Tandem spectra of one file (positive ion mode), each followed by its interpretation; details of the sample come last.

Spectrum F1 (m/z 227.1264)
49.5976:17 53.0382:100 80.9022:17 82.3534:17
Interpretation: Ion formula probably C12H19O4+. This scan alone may not settle the call. Estimated probability 0.73. RT 29.6 min. Collision energy 20.
Structure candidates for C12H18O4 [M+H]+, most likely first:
- 1,3-Butyleneglycol dimethacrylate, C=C(C)C(=O)OCCC(C)OC(=O)C(=C)C (0.19)
- COC(=O)C1C2CCC(C2)C1(C)C(=O)OC (0.04)
- other (0.77)

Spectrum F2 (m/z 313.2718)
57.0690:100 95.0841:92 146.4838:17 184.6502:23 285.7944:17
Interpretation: Ion formula probably C19H37O3+. RT 29.6 min. Collision energy 20.

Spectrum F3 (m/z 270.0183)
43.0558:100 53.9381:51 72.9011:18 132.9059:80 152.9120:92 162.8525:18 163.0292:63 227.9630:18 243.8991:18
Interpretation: Reads as inorganic or metal-containing ion. Estimated probability 0.65. RT 29.6 min. Collision energy 20.

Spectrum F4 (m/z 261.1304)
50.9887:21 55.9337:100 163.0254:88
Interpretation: Ion formula probably C10H22NaO6+. Another ion of the same compound would help confirm this. Some main peaks are unassigned, so the spectrum may be mixed. RT 29.6 min. Collision energy 20.

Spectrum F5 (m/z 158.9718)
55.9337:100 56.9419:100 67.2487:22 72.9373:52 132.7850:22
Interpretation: Reads as inorganic or metal-containing ion. This scan alone may not settle the call. Estimated probability 0.78. RT 29.5 min. Collision energy 20.

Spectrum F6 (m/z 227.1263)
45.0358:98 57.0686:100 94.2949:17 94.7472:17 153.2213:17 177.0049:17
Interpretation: Ion formula probably C12H19O4+. This scan alone may not settle the call. Some main peaks are unassigned, so the spectrum may be mixed. RT 29.5 min. Collision energy 20.

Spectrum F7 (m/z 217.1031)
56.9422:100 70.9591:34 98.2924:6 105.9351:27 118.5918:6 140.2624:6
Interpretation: Reads as inorganic or metal-containing ion. This scan alone may not settle the call. Estimated probability 0.78. RT 29.6 min. Collision energy 20.

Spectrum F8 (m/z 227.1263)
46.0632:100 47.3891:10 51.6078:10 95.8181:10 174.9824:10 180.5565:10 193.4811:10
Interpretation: Ion formula probably C12H19O4+. This scan alone may not settle the call. Some main peaks are unassigned, so the spectrum may be mixed. RT 29.6 min. Collision energy 20.

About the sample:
Organism or sample type: Homo sapiens
Instrument: Bruker TIMS tof MS
Sample metadata: extract: FASP residue (concentrate); material: urine; chromatography: Reversed phase; Bruker Intensity Solo 1.8 C18-2 (2.1 × 100 mm 1.8 μm 90 Å)
Title: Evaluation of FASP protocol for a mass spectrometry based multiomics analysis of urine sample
